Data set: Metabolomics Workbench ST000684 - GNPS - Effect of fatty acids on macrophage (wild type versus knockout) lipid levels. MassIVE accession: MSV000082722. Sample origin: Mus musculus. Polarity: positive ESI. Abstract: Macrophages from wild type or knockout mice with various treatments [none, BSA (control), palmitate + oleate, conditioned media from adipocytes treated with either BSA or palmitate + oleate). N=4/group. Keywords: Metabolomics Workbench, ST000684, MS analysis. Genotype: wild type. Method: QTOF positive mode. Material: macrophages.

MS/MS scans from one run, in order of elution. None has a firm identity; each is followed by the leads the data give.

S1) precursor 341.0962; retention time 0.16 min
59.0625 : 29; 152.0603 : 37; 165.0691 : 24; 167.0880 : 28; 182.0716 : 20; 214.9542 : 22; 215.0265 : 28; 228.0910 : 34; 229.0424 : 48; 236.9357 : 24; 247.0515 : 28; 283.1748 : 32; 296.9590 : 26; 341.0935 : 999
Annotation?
Ion formula probably C19H18O4P+. A better scan would help confirm this.

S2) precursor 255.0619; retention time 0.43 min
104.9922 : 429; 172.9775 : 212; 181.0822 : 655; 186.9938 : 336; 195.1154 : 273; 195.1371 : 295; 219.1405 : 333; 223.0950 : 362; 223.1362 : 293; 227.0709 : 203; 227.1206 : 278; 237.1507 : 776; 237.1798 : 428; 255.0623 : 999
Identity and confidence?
No confident match or formula.

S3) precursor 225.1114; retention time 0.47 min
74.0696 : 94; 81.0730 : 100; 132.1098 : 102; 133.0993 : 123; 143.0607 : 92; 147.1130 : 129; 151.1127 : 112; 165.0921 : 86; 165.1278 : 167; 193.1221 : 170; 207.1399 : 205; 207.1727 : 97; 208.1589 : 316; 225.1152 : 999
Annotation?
Low-mass fragments fit 165.1278 C11H17O+, 143.0607 C9H7N2+.

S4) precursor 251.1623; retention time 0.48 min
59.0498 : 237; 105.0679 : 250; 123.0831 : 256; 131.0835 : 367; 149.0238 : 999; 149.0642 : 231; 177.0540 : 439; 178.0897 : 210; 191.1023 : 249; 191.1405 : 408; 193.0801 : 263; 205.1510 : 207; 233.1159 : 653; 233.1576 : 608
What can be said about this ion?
Losses from the precursor: C2H4O2 to 191.1405. Low-mass fragments fit 59.0498 C3H7O+.

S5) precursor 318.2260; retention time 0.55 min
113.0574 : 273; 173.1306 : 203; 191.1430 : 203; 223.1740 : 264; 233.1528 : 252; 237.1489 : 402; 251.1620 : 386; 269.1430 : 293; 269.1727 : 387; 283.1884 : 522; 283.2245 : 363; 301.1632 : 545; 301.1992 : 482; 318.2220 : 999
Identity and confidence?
Losses from the precursor: NH3 to 301.1992, H2O + NH3 to 283.1884.

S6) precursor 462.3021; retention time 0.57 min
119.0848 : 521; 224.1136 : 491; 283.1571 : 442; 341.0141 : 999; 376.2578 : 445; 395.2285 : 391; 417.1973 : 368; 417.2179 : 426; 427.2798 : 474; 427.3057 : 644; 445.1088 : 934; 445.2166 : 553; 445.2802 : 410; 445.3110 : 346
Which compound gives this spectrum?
Low-mass fragments fit 119.0848 C9H11+.

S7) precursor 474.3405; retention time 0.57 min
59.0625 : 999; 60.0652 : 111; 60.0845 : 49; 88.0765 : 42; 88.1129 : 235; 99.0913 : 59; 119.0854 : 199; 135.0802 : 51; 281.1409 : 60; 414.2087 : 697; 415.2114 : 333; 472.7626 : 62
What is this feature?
Low-mass fragments fit 119.0854 C9H11+, 99.0913 C5H11N2+, 88.1129 C5H14N+.

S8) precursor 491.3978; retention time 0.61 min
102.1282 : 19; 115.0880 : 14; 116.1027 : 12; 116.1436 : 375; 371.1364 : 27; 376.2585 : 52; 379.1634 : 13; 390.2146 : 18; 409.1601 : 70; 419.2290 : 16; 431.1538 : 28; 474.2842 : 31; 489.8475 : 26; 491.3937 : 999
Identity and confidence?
Low-mass fragments fit 116.1436 C7H18N+, 102.1282 C6H16N+.

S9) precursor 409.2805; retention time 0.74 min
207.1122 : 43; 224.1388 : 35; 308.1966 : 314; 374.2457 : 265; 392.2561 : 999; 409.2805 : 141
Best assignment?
Ion formula probably C21H37N4O4+. (p = 0.89).
Peak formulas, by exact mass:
m/z 207.1122 C11H15N2O2+
m/z 308.1966 C16H26N3O3+
m/z 392.2561 C21H34N3O4+ loss of NH3
m/z 409.2805 C21H37N4O4+ (precursor)
Structure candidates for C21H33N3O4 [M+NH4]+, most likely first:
CC(C)(C)C(=O)Nc1cc(NC(=O)C(C)(C)C)c(O)c(NC(=O)C(C)(C)C)c1 (in silico) (17%)
none of these (83%)

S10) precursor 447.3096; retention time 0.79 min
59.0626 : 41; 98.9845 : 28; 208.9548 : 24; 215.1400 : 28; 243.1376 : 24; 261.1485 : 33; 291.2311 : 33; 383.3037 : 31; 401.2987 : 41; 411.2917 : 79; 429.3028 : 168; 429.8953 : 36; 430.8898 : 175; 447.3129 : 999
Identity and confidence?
The ion is C27H43O5+. A better scan would help confirm this.

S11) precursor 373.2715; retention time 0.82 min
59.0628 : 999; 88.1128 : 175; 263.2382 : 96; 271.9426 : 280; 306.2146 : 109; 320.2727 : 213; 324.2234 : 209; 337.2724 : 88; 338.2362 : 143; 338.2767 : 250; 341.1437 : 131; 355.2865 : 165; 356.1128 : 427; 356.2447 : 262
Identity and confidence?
Losses from the precursor: NH3 to 356.2447. Low-mass fragments fit 88.1128 C5H14N+.

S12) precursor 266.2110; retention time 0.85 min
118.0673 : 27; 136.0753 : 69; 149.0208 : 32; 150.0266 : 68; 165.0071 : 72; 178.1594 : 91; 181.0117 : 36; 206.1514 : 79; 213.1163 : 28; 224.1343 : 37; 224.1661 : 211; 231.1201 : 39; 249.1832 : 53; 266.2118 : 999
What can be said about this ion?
Ion formula probably C16H28NO2+.

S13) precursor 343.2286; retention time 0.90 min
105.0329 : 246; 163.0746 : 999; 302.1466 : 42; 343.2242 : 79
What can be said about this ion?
Tentative formulas, best first: C22H31O3+ 0.36.

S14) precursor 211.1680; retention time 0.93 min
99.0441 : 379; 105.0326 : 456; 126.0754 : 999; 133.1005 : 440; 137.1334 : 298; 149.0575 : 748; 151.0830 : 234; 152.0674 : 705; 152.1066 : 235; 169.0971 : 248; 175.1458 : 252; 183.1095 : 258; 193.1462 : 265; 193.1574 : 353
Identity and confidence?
Losses from the precursor: H2O to 193.1574, 2 H2O to 175.1458. Low-mass fragments fit 99.0441 C5H7O2+.

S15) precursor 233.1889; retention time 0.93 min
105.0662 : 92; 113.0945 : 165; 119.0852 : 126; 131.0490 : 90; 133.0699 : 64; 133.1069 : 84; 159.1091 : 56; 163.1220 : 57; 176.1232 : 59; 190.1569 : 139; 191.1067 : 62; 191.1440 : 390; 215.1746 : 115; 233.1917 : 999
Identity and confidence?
Low-mass fragments fit 163.1220 C10H15N2+, 119.0852 C9H11+.

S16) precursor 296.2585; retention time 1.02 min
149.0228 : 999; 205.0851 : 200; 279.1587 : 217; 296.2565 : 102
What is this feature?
Ion formula probably C18H34NO2+. This ion alone may not settle the call. Much of the strong signal is not assigned to this ion.

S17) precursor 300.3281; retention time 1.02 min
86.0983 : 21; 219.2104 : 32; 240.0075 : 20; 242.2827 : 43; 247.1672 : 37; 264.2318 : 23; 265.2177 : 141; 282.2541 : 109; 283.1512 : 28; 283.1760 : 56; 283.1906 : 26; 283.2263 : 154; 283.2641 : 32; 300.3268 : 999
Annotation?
No confident match or formula.

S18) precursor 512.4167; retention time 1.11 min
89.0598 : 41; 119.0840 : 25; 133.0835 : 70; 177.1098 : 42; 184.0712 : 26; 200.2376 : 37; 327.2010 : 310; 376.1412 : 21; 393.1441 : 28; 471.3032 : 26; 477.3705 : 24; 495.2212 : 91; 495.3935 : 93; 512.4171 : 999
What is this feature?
Ion C26H58NO8+, likely [M+NH4]+ of C26H54O8; structure open. Class: Organooxygen compounds. A better scan would help confirm this. (p = 0.85).
Peak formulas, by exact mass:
m/z 89.0598 C4H9O2+
m/z 200.2376 C13H30N+
m/z 327.2010 C14H31O8+
m/z 512.4171 C26H58NO8+ (precursor)
Structure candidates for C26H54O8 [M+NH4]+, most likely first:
Dodecylheptaglycol, CCCCCCCCCCCCOCCOCCOCCOCCOCCOCCOCCO (31%)
CCCCCCCCCCC(C)OCCOCCOCCOCCOCCOCCOCCO (in silico) (4%)
none of these (65%)

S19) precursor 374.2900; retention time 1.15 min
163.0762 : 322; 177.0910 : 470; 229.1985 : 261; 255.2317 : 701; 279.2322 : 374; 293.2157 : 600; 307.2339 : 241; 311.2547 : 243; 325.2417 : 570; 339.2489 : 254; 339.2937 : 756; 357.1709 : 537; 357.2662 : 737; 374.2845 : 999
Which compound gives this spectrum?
Not annotated.

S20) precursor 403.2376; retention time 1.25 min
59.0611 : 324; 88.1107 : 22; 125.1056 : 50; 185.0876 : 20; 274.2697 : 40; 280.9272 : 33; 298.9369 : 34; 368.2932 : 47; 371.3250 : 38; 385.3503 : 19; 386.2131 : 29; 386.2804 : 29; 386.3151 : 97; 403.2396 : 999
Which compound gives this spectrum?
Low-mass fragments fit 59.0611 C2H7N2+. Tentative formulas, best first: C18H35N4O4S+ 0.19.

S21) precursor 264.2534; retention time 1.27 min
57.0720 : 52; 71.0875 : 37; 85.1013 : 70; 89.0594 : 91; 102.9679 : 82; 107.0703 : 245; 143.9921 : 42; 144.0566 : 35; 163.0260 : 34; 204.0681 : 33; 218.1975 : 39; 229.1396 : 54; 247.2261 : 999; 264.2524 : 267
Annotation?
Losses from the precursor: NH3 to 247.2261. Low-mass fragments fit 107.0703 C4H11O3+.

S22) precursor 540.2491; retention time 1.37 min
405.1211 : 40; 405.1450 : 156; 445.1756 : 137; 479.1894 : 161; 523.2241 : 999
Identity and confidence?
Tentative formulas, best first: C30H36F2N3O2S+ 0.14.

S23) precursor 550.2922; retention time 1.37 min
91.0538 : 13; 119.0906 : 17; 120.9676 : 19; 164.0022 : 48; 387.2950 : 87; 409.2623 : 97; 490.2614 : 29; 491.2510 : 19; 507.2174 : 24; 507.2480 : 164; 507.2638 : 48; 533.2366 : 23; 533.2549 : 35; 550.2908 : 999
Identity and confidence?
Ion C27H46NNaO7P+, likely [M+Na]+ of C27H46NO7P; structure open. A better scan would help confirm this. (p = 0.87).
Peak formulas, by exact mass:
m/z 91.0538 C7H7+
m/z 120.9676 C2H2O4P+
m/z 491.2510 C25H41NaO6P+ loss of C2H5NO
m/z 507.2480 C25H41NaO7P+ loss of C2H5N
m/z 550.2908 C27H46NNaO7P+ (precursor)

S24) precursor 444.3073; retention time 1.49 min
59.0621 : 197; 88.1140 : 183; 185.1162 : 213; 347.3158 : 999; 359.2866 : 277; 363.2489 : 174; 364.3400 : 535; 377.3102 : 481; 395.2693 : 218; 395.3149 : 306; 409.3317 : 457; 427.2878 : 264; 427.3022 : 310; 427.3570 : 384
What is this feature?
Losses from the precursor: HPO3 to 364.3400.

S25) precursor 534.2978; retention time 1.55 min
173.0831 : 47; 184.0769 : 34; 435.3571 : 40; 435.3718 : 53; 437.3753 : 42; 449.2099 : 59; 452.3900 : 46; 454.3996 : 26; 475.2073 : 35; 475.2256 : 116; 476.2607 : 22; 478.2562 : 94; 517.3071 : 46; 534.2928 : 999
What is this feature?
Ion formula probably C24H50KNO7P+. This ion alone may not settle the call.

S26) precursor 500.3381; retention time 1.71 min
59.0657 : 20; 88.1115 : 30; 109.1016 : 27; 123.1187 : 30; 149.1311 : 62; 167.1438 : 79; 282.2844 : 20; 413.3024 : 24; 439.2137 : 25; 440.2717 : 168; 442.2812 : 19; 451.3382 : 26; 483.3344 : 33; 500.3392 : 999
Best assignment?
Low-mass fragments fit 167.1438 C11H19O+, 109.1016 C8H13+, 88.1115 C5H14N+.

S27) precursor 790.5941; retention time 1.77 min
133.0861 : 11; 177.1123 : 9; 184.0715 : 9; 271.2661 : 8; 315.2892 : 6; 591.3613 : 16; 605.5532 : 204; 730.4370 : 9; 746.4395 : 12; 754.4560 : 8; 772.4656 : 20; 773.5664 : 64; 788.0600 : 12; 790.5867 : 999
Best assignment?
Losses from the precursor: NH3 to 773.5664. Low-mass fragments fit 133.0861 C6H13O3+.

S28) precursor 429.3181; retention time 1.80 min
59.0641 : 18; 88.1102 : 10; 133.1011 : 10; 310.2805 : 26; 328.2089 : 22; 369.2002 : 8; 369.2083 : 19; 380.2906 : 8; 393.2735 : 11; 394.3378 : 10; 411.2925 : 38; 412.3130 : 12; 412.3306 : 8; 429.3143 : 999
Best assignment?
Low-mass fragments fit 133.1011 C10H13+.

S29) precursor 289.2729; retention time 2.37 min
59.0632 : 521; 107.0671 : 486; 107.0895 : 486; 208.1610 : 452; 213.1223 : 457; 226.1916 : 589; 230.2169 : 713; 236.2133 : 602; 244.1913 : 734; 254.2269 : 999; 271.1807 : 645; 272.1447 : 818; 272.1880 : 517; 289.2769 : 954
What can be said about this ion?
No annotation.
